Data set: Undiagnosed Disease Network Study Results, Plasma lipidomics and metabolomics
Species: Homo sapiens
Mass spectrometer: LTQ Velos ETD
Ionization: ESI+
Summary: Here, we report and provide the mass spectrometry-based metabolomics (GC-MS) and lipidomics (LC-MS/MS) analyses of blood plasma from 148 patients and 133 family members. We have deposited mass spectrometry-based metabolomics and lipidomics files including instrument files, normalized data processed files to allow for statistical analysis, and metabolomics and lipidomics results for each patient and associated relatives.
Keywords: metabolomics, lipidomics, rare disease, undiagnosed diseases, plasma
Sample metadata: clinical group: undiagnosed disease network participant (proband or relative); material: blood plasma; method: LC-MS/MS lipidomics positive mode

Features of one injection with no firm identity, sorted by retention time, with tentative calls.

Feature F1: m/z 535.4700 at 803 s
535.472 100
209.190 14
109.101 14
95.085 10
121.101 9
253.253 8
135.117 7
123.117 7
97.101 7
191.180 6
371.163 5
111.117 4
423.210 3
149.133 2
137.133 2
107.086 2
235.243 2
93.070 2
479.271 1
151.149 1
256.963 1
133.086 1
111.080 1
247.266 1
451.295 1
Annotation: Ion formula probably C34H63O4+.
Fragment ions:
93.070 C7H9+
95.085 C7H11+
97.101 C7H13+
107.086 C8H11+
109.101 C8H13+
111.080 C7H11O+
111.117 C8H15+
121.101 C9H13+
123.117 C9H15+
135.117 C10H15+
137.133 C10H17+
149.133 C11H17+
151.149 C11H19+
191.180 C14H23+
209.190 C14H25O+
235.243 C17H31+
253.253 C17H33O+
535.472 C34H63O4+ (precursor)

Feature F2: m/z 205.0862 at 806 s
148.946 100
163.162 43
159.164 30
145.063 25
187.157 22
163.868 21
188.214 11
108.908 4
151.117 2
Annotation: Ion formula probably C12H13O3+. A better scan would help confirm this. Much of the strong signal is not assigned to this ion.

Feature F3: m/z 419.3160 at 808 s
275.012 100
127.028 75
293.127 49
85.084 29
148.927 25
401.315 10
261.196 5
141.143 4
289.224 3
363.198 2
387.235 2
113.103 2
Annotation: Composition C26H43O4+; not identified further. A better scan would help confirm this. Much of the strong signal is not assigned to this ion.

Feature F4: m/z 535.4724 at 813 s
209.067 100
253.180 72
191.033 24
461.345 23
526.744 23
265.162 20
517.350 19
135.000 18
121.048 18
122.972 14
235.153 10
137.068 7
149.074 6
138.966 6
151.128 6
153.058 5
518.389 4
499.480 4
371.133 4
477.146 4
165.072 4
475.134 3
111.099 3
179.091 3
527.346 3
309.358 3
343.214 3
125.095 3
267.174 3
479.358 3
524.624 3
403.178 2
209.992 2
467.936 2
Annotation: Composition C34H63O4+; not identified further. A better scan would help confirm this. Much of the strong signal is not assigned to this ion.

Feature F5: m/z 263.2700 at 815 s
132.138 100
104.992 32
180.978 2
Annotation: Ion formula probably C14H35N2O2+. A better scan would help confirm this.
Fragment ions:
132.138 C7H18NO+ (C7H17NO lost)

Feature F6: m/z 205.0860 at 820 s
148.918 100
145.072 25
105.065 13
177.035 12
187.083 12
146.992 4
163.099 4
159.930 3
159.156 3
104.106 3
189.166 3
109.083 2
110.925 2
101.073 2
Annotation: Ion formula probably C12H13O3+. A better scan would help confirm this. Much of the strong signal is not assigned to this ion.

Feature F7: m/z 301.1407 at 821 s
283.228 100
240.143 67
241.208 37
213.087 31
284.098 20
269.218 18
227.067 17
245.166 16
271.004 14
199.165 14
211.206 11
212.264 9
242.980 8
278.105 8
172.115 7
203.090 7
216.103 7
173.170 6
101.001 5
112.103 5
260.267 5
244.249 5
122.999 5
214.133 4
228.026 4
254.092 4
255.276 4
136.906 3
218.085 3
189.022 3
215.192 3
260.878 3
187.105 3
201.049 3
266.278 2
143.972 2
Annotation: Ion formula probably C16H22NaO4+. Much of the strong signal is not assigned to this ion.

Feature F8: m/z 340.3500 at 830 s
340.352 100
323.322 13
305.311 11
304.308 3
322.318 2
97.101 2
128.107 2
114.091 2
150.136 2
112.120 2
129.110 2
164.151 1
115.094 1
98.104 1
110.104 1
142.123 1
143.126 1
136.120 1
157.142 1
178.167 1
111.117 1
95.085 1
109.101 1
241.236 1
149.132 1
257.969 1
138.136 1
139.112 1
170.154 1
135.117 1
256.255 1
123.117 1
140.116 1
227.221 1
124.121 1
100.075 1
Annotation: By mass alone: 139.112 C9H15O+, 135.117 C10H15+, 128.107 C7H14NO+, 123.117 C9H15+, 111.117 C8H15+, 109.101 C8H13+, 97.101 C7H13+, 95.085 C7H11+.

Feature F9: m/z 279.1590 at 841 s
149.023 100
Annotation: Ion C16H23O4+, likely [M+H]+ of C16H22O4; structure open. Likely class: Benzene and substituted derivatives.
Fragment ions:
149.023 C8H5O3+ (C8H18O lost)
Ranked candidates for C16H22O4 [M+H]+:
27% Dibutyl phthalate, CCCCOC(=O)c1ccccc1C(=O)OCCCC
6% Octyl hydrogen phthalate, CCCCCCCCOC(=O)c1ccccc1C(=O)O
6% Diisobutyl phthalate, CC(C)COC(=O)c1ccccc1C(=O)OCC(C)C
61% something else

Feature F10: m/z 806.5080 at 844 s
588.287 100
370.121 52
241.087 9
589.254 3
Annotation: Ion C48H69N3NaO6+, likely [M+Na]+ of C48H69N3O6; structure open. Likely class: Benzene and substituted derivatives. A better scan would help confirm this.
Ranked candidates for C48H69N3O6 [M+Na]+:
30% Irganox 3114, CC(C)(C)c1cc(Cn2c(=O)n(Cc3cc(C(C)(C)C)c(O)c(C(C)(C)C)c3)c(=O)n(Cc3cc(C(C)(C)C)c(O)c(C(C)(C)C)c3)c2=O)cc(C(C)(C)C)c1O
70% something else

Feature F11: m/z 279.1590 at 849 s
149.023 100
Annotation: Ion C16H23O4+, likely [M+H]+ of C16H22O4; structure open. Likely class: Benzene and substituted derivatives.
Fragment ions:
149.023 C8H5O3+ (C8H18O lost)
Ranked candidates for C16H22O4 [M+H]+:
30% Dibutyl phthalate, CCCCOC(=O)c1ccccc1C(=O)OCCCC
7% Octyl hydrogen phthalate, CCCCCCCCOC(=O)c1ccccc1C(=O)O
7% Diisobutyl phthalate, CC(C)COC(=O)c1ccccc1C(=O)OCC(C)C
3% Butyl isobutyl phthalate, CCCCOC(=O)c1ccccc1C(=O)OCC(C)C
53% something else

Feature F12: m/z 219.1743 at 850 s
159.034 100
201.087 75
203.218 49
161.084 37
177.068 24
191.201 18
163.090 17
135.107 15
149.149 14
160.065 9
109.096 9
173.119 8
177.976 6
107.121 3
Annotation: Ion formula probably C15H23O+. A better scan would help confirm this. Much of the strong signal is not assigned to this ion.

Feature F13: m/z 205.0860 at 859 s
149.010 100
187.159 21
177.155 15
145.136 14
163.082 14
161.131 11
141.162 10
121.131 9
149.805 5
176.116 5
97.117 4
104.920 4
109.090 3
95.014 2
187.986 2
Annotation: Composition C12H13O3+; not identified further. A better scan would help confirm this. Much of the strong signal is not assigned to this ion.

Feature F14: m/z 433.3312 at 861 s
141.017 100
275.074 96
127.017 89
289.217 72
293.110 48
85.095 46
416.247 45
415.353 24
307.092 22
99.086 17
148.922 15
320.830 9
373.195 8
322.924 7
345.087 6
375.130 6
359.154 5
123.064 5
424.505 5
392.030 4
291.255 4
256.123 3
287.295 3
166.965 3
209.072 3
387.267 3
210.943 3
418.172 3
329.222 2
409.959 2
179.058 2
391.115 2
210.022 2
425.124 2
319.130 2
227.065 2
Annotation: Ion formula probably C27H45O4+. Much of the strong signal is not assigned to this ion.

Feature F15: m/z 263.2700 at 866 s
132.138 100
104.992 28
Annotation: Ion formula probably C14H35N2O2+. A better scan would help confirm this.
Fragment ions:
132.138 C7H18NO+ (C7H17NO lost)

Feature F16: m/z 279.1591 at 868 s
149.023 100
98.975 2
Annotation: Ion C16H23O4+, likely [M+H]+ of C16H22O4; structure open. Likely class: Benzene and substituted derivatives.
Fragment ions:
149.023 C8H5O3+ (C8H18O lost)
Ranked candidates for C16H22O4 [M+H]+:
29% Dibutyl phthalate, CCCCOC(=O)c1ccccc1C(=O)OCCCC
6% Octyl hydrogen phthalate, CCCCCCCCOC(=O)c1ccccc1C(=O)O
6% Diisobutyl phthalate, CC(C)COC(=O)c1ccccc1C(=O)OCC(C)C
59% something else
